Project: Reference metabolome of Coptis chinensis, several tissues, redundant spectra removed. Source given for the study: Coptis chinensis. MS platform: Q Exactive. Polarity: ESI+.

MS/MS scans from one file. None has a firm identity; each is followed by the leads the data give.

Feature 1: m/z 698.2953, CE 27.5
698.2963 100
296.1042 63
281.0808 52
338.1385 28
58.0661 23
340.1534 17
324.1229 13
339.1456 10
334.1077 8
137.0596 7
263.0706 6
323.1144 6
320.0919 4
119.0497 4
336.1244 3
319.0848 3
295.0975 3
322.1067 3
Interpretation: Formula candidates: C40H44NO10+ (87% of fragment height).

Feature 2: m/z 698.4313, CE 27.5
85.0291 100 C4H5O2+
427.3053 65 C24H43O6+
97.0290 36 C5H5O2+
91.0397 35 C3H7O3+
95.0861 24 C7H11+
121.1014 23 C9H13+
83.0863 22 C6H11+
409.2931 21
81.0706 20 C6H9+
93.0554 20 C3H9O3+
163.0603 20 C6H11O5+
69.0707 19 C5H9+
135.1168 18 C10H15+
61.0293 18 C2H5O2+
127.0391 18 C6H7O3+
67.0551 18 C5H7+
145.0494 17 C6H9O4+
109.0289 17 C6H5O2+
Interpretation: Ion C33H64NO14+, likely [M+NH4]+ of C33H60O14; structure open.

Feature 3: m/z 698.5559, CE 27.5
262.2525 100 C18H32N+
680.5462 37 C40H74NO7+ loss of H2O
518.4930 24 C34H64NO2+
94.0657 15 C6H8N+
500.4814 6 C34H62NO+
250.2511 6
93.0702 5 C7H9+
280.2640 4 C18H34NO+
334.1086 4
67.0549 3
119.9427 3
266.9526 3
133.1006 3
55.0550 2
221.9073 2
151.9711 2
211.9372 2
71.0860 2
Interpretation: Ion C40H76NO8+, likely [M+H]+ of C40H75NO8; structure open. Likely class: Sphingolipids.

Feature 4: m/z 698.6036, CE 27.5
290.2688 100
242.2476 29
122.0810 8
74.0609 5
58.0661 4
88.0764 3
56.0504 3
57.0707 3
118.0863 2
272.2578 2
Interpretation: Formula candidates: C40H80N3O6+ (75% of fragment height). Small ions: 122.0810 C4H12NO3+.

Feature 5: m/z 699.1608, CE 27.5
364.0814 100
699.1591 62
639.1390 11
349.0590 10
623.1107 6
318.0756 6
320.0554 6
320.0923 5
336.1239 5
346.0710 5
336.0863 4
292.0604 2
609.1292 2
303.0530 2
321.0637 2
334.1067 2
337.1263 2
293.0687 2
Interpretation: Formula candidates: C20H36N4O21P+ (100% of fragment height). Losses from the precursor: C2H4O2 to 639.1390.

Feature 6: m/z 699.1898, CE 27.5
699.1885 100 C32H36NaO16+ precursor
285.0770 9 C16H13O5+
320.0919 7
307.0587 4 C16H12NaO5+
321.0974 3
336.1234 3
343.0665 2 C14H15O10+
334.1075 2
415.1189 2 C25H19O6+
420.9549 2
610.9617 2
Interpretation: Best ion formula, uncertain: C32H36NaO16+.
Candidates for C32H36O16 [M+Na]+, with the chance of each: COc1ccc(-c2cc(=O)c3c(O)cc(OC4OC(COC5OC(C)C(O)C(OC(C)=O)C5OC(C)=O)C(O)C(O)C4O)cc3o2)cc1 (0.04); COc1ccc(-c2cc(=O)c3c(O)cc(OC4OC(COC5OC(C)C(OC(C)=O)C(OC(C)=O)C5O)C(O)C(O)C4O)cc3o2)cc1 (0.04); COc1ccc(-c2cc(=O)c3c(O)cc(OC4OC(COC5OC(C)C(OC(C)=O)C(O)C5OC(C)=O)C(O)C(O)C4O)cc3o2)cc1 (0.04); CC=CC(=O)OCC1OC(Oc2ccc3c(=O)c(-c4ccc(OC)c(O)c4)coc3c2)C(O)C(OC2OC(CO)C(O)C(O)C2O)C1O (in silico) (0.03); something else (0.85)

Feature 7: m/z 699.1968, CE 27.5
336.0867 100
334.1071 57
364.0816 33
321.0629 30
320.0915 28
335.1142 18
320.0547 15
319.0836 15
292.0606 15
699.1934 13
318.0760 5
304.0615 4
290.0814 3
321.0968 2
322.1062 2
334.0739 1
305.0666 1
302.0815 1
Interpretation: Formula candidates: C40H31N2O10+ (98% of fragment height).

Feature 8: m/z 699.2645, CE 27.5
177.0911 100 C11H13O2+
177.0549 58 C10H9O3+
137.0600 44 C8H9O2+
163.0754 43 C10H11O2+
383.1488 42 C22H23O6+
207.0653 26 C11H11O4+
145.0284 23 C9H5O2+
333.1122 22 C21H17O4+
175.0391 20 C10H7O3+
365.1384 19 C22H21O5+
221.1177 19 C13H17O3+
151.0751 17 C9H11O2+
336.1238 17
320.0914 15
321.0963 13 C16H17O7+
131.0494 12 C9H7O+
699.2652 12 C36H43O14+ precursor
119.0496 10 C8H7O+
Interpretation: Best ion formula, uncertain: C36H43O14+.
Candidates for C36H42O14 [M+H]+, with the chance of each: COc1cc(C=CC(=O)OCC2OC(OCC3C(Cc4ccc(O)c(OC)c4)COC3c3ccc(O)c(OC)c3)C(O)C(O)C2O)ccc1O (0.07); COc1cc(C=CC(=O)OCC2OC(Oc3ccc(CC4COC(c5ccc(O)c(OC)c5)C4CO)cc3OC)C(O)C(O)C2O)ccc1O (0.05); something else (0.88)

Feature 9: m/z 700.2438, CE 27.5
700.2438 100 C31H42NO17+ precursor
341.1016 50 C19H17O6+
682.2340 31 C31H40NO16+ loss of H2O
323.0908 29 C19H15O5+
436.1383 19 C21H24O10+•
313.1068 16 C18H17O5+
281.0798 16
263.0701 15 C17H11O3+
309.0741 11
207.0652 10 C11H11O4+
167.0704 10 C9H11O3+
235.0756 10 C16H11O2+
308.0667 10
340.1179 9 C19H18NO5+
327.0854 8 C18H15O6+
253.0843 8
326.0797 7 C18H14O6+•
96.0450 6 C5H6NO+
Interpretation: Best ion formula, uncertain: C31H42NO17+.

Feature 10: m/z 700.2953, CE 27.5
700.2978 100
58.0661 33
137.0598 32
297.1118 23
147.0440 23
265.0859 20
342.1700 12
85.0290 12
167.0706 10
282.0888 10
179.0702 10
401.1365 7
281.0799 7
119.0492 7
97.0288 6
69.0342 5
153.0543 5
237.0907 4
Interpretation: Small ions: 97.0288 C5H5O2+, 85.0290 C4H5O2+, 69.0342 C4H5O+.

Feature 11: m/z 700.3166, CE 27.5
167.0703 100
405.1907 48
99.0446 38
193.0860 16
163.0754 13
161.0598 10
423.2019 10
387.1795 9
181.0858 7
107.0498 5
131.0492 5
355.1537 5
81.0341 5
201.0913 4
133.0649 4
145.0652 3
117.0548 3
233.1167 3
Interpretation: Formula candidates: C33H50NO15+ (100% of fragment height). The first would be C33H46O15 as [M+NH4]+. If C33H50NO15+: peaks explained: 423.2019 C22H31O8+, 405.1907 C22H29O7+, 387.1795 C22H27O6+, 355.1537 C21H23O5+, 193.0860 C11H13O3+, 181.0858 C10H13O3+, 167.0703 C9H11O3+, 163.0754 C10H11O2+, 161.0598 C10H9O2+, 131.0492 C9H7O+, 107.0498 C7H7O+, 99.0446 C5H7O2+, 81.0341 C5H5O+.

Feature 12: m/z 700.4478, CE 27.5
359.3154 100 C21H43O4+
341.3052 65 C21H41O3+
71.0864 42 C5H11+
95.0861 36 C7H11+
57.0708 35 C4H9+
85.1019 29 C6H13+
109.1016 23 C8H13+
81.0707 21 C6H9+
85.0290 18 C4H5O2+
91.0397 16 C3H7O3+
97.1018 16 C7H13+
123.1170 11 C9H15+
61.0293 11 C2H5O2+
69.0707 11 C5H9+
83.0863 11 C6H11+
97.0289 11 C5H5O2+
163.0600 11 C6H11O5+
290.2685 10 C16H36NO3+
Interpretation: Best ion formula, uncertain: C33H66NO14+.

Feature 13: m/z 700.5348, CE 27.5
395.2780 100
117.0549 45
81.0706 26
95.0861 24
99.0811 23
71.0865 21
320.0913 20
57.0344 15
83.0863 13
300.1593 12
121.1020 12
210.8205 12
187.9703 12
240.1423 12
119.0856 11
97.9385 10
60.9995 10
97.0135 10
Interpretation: Formula candidates: C39H74NO9+ (59% of fragment height). Small ions: 121.1020 C9H13+, 119.0856 C9H11+, 117.0549 C5H9O3+, 99.0811 C6H11O+, 95.0861 C7H11+, 81.0706 C6H9+.

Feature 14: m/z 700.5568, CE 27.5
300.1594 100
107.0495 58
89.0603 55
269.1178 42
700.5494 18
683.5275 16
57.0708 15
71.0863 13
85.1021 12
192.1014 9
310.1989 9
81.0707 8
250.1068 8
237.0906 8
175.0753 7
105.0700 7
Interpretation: Ion C36H78NO11+, likely [M+NH4]+ of C36H74O11; structure open.

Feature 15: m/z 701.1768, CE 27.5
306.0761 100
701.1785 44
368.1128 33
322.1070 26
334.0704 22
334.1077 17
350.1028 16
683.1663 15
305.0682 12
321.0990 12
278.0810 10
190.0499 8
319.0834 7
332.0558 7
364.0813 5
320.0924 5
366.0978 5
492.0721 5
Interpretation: Formula candidates: C39H29N2O11+ (97% of fragment height). Losses from the precursor: H2O to 683.1663.
